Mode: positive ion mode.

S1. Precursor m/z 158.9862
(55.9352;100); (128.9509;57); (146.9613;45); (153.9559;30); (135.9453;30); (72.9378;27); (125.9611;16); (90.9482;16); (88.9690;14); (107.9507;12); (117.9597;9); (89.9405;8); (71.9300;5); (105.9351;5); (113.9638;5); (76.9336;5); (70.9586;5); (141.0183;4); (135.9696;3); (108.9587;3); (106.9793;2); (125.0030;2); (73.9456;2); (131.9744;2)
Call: Reads as inorganic or metal-containing ion. Estimated probability 0.80. RT 959 s.

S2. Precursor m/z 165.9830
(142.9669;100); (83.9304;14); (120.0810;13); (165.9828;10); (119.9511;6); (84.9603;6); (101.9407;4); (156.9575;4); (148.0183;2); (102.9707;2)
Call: Reads as inorganic or metal-containing ion. Estimated probability 0.80. RT 962 s.

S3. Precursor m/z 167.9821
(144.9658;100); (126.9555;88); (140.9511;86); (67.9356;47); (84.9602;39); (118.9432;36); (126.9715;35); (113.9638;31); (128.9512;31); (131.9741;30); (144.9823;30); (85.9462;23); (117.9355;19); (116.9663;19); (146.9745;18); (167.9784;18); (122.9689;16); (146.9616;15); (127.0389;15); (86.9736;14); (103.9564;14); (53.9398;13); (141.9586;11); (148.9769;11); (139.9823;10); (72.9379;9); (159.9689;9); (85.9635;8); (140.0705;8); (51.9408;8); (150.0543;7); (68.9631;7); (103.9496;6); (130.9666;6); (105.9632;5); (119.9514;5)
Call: Reads as inorganic or metal-containing ion. Estimated probability 0.80. RT 962 s.

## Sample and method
Source: Homo sapiens
Acquired on: Q Exactive Plus
Study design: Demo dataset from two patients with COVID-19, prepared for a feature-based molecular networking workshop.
Sample metadata: clinical group: COVID-19
Project: R COV01 Demo Datasets Workshop GNPS FBMN Patients 17 and 18
